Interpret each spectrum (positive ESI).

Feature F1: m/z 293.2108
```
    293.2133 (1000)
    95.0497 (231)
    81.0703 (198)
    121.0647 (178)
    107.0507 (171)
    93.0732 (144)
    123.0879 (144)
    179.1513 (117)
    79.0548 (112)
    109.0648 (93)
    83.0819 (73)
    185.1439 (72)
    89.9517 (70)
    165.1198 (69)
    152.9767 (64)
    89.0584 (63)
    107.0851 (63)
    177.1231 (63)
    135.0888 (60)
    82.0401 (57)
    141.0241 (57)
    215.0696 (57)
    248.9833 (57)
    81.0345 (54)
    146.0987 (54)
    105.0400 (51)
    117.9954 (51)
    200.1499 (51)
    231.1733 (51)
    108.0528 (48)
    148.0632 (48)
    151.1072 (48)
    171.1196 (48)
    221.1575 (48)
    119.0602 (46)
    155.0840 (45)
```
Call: Best ion formula, uncertain: C18H29O3+. tR 3.3 min.

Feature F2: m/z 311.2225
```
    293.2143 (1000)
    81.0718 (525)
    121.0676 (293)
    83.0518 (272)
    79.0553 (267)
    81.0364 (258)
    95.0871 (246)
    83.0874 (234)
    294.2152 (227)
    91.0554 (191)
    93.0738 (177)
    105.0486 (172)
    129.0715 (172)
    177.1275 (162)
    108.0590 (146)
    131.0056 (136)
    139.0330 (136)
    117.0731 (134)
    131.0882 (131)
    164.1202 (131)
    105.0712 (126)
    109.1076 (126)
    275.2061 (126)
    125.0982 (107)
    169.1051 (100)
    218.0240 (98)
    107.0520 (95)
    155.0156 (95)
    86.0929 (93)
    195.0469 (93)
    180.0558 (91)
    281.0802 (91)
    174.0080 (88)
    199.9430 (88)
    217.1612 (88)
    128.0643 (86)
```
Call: Best ion formula, uncertain: C18H31O4+. (p = 0.80). tR 3.4 min.
Peaks:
  79.0553 = C6H7+
  81.0718 = C6H9+
  83.0518 = C5H7O+
  83.0874 = C6H11+
  91.0554 = C7H7+
  95.0871 = C7H11+
  105.0712 = C8H9+
  121.0676 = C8H9O+
  125.0982 = C8H13O+
  129.0715 = C10H9+
  131.0882 = C10H11+
  177.1275 = C12H17O+
  217.1612 = C15H21O+ (loss of C3H10O3)
  275.2061 = C18H27O2+ (loss of 2 H2O)
  293.2143 = C18H29O3+ (loss of H2O)

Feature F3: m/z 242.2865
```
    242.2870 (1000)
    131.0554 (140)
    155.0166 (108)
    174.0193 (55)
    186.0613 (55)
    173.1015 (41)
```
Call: Best ion formula, uncertain: C16H36N+. A better scan would help confirm this. tR 3.4 min.

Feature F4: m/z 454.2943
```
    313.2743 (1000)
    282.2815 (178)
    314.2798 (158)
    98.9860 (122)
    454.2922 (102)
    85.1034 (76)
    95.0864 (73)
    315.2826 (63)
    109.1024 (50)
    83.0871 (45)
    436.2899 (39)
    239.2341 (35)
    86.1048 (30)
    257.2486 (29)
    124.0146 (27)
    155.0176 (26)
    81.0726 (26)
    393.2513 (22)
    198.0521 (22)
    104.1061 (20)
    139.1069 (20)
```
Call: Likely the lipid LPE 16:0 (C21H44NO7P, [M+H]+). (p = 0.80). tR 3.4 min.
Peaks:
  83.0871 = C6H11+
  85.1034 = C6H13+
  95.0864 = C7H11+
  98.9860 = H4O4P+
  109.1024 = C8H13+
  282.2815 = C18H36NO+
  313.2743 = C19H37O3+
  454.2922 = precursor

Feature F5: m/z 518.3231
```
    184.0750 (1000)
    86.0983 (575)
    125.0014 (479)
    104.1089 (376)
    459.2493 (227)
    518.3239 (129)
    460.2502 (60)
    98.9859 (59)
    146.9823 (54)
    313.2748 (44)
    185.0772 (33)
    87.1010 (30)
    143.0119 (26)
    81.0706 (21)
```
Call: Best ion formula, uncertain: C24H50NNaO7P+. Class: Glycerophospholipids. A better scan would help confirm this. (p = 0.90). tR 3.4 min.
Peaks:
  86.0983 = C5H12N+
  104.1089 = C5H14NO+
  146.9823 = C2H5NaO4P+
  313.2748 = C19H37O3+
  459.2493 = C21H41NaO7P+ (loss of C3H9N)

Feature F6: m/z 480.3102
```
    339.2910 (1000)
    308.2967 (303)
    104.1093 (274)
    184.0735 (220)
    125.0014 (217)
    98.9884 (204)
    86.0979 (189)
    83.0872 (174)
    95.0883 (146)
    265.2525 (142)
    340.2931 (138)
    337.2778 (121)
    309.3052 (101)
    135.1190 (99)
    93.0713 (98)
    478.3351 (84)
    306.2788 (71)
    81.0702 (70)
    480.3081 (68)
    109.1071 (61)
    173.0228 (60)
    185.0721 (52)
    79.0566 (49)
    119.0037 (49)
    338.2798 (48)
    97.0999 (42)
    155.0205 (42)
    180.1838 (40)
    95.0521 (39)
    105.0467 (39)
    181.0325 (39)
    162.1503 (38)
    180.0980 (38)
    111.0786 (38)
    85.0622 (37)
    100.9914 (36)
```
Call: Composition C23H47NO7P+; not identified further. A better scan would help confirm this. (p = 0.93). tR 3.4 min.
Peaks:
  79.0566 = C6H7+
  81.0702 = C6H9+
  83.0872 = C6H11+
  86.0979 = C5H12N+
  93.0713 = C7H9+
  104.1093 = C5H14NO+
  125.0014 = C2H6O4P+
  135.1190 = C10H15+
  173.0228 = C3H10O6P+
  184.0735 = C5H15NO4P+
  265.2525 = C18H33O+
  306.2788 = C20H36NO+
  308.2967 = C20H38NO+
  337.2778 = C21H37O3+
  339.2910 = C21H39O3+
  480.3081 = precursor

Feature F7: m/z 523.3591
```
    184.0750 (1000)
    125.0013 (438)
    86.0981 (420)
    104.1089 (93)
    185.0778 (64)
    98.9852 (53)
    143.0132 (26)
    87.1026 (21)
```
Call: Best ion formula, uncertain: C26H53NO7P+. Class: Glycerophospholipids. What was isolated is the M+1 isotope of that ion. (p = 0.87). tR 3.4 min.

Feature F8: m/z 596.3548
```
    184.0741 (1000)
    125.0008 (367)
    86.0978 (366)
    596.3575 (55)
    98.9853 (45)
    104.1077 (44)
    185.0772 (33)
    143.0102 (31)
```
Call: Likely the lipid PC 20:1;O2 (C28H54NO10P, [M+H]+). (p = 0.78). tR 3.5 min.
Peaks:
  86.0978 = C5H12N+
  98.9853 = H4O4P+
  104.1077 = C5H14NO+
  125.0008 = C2H6O4P+
  184.0741 = C5H15NO4P+
  596.3575 = precursor

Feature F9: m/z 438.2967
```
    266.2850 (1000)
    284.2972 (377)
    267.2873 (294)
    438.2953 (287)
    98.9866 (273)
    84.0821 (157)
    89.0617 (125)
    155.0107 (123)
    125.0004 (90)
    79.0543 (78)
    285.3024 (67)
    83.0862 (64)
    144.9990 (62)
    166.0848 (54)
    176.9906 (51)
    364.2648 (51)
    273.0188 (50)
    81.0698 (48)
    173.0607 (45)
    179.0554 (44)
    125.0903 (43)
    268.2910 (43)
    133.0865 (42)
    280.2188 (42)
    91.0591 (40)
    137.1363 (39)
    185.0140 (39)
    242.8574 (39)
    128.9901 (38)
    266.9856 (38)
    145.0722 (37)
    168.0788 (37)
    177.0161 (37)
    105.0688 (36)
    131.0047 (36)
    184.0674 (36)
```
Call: Likely the lipid LPE O-16:1 (C21H44NO6P, [M+H]+). (p = 0.83). tR 3.5 min.
Peaks:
  79.0543 = C6H7+
  81.0698 = C6H9+
  83.0862 = C6H11+
  84.0821 = C5H10N+
  98.9866 = H4O4P+
  125.0004 = C2H6O4P+
  155.0107 = C3H8O5P+
  266.2850 = C18H36N+
  284.2972 = C18H38NO+
  364.2648 = C18H39NO4P+ (loss of C3H6O2)

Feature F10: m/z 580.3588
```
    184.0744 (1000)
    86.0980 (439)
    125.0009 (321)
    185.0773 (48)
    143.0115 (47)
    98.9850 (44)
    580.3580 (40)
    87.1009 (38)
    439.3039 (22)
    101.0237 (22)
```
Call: Likely formula C28H54NO9P ([M+H]+, ion C28H55NO9P+). Class: Glycerophospholipids. (p = 0.92). tR 3.6 min.
Peaks:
  86.0980 = C5H12N+
  98.9850 = H4O4P+
  125.0009 = C2H6O4P+
  143.0115 = C2H8O5P+
  184.0744 = C5H15NO4P+

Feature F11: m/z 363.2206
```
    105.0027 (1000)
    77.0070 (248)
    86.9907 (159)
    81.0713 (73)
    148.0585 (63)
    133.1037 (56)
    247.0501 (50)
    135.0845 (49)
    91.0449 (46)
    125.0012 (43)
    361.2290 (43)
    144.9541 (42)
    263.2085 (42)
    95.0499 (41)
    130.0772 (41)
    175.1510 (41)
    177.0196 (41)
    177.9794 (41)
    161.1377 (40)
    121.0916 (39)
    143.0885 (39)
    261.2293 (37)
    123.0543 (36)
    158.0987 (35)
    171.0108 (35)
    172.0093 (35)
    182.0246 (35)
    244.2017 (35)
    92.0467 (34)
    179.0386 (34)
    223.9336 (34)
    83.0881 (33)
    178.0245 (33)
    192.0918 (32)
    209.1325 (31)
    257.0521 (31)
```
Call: Best ion formula, uncertain: C21H31O5+. A better scan would help confirm this. Some main peaks are unassigned, so the spectrum may be mixed. tR 3.6 min.

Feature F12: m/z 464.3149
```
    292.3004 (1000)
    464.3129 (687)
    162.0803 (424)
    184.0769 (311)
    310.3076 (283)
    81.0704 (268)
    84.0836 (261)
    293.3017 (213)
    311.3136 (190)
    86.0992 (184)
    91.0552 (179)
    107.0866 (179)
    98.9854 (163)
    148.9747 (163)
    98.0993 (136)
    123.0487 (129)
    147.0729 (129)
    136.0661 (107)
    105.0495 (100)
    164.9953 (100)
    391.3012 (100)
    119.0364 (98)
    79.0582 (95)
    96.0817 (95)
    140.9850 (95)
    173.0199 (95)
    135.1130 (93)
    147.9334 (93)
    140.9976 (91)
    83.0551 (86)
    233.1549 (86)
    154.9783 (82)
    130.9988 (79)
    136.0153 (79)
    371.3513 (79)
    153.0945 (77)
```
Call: A weak lead: LPE O-18:2, C23H46NO6P, [M+H]+. A better scan would help confirm this. (p = 0.65). tR 3.6 min.
Peaks:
  81.0704 = C6H9+
  91.0552 = C7H7+
  96.0817 = C6H10N+
  98.9854 = H4O4P+
  107.0866 = C8H11+
  136.0153 = C3H7NO3P+
  140.9976 = C2H6O5P+
  164.9953 = C4H6O5P+
  233.1549 = C15H21O2+
  292.3004 = C20H38N+
  371.3513 = C23H47O3+ (loss of NO3P)
  391.3012 = C21H44O4P+ (loss of C2H3NO2)
  464.3129 = precursor

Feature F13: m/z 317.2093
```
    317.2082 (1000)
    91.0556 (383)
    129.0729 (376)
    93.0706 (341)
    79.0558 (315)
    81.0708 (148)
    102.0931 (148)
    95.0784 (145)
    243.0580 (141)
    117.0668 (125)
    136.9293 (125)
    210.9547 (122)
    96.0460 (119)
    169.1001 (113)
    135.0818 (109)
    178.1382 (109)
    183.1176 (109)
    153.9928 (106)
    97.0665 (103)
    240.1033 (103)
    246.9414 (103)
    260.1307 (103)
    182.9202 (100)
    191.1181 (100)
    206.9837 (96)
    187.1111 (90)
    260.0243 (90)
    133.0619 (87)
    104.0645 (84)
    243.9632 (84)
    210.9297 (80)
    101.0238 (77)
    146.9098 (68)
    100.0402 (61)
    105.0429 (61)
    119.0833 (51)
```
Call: A weak lead: FA 18:3;O, C18H30O3, [M+Na]+. This ion alone may not settle the call. (p = 0.52). tR 3.6 min.
Peaks:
  79.0558 = C6H7+
  81.0708 = C6H9+
  91.0556 = C7H7+
  93.0706 = C7H9+
  97.0665 = C6H9O+
  101.0238 = C4H5O3+
  129.0729 = C10H9+
  133.0619 = C7H10NaO+
  135.0818 = C9H11O+
  187.1111 = C11H16NaO+
  317.2082 = precursor

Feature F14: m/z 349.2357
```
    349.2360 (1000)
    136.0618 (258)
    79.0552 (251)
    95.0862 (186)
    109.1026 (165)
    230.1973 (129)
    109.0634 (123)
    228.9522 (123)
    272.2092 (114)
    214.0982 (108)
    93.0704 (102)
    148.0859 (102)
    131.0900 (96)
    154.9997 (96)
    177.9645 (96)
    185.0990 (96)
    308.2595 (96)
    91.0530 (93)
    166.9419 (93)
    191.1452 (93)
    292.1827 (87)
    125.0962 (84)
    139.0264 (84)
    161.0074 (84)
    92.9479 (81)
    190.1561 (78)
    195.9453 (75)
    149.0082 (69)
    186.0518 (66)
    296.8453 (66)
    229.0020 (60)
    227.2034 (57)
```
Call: Best ion formula, uncertain: C21H33O4+. A better scan would help confirm this. tR 3.6 min.

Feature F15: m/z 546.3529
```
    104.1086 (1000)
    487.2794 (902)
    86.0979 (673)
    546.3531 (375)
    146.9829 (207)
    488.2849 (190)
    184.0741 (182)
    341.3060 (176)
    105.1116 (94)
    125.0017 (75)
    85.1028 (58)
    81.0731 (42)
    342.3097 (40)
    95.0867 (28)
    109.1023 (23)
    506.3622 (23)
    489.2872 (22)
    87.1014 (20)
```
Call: Likely formula C26H54NO7P ([M+Na]+, ion C26H54NNaO7P+). A better scan would help confirm this. (p = 0.74). tR 3.7 min.
Peaks:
  85.1028 = C6H13+
  86.0979 = C5H12N+
  104.1086 = C5H14NO+
  146.9829 = C2H5NaO4P+
  341.3060 = C21H41O3+
  487.2794 = C23H45NaO7P+ (loss of C3H9N)
  546.3531 = precursor

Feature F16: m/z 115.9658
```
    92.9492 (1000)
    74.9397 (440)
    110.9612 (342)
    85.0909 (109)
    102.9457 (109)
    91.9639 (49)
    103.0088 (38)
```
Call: Likely inorganic or metal-containing ion. (p = 0.80). tR 3.7 min.

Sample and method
Organism or sample type: Mus musculus
Mass spectrometer: maXis
Study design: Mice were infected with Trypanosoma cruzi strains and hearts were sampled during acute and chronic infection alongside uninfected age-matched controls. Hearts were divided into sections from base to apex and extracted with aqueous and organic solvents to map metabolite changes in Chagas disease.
Material: heart tissue
Health: uninfected control
Dataset: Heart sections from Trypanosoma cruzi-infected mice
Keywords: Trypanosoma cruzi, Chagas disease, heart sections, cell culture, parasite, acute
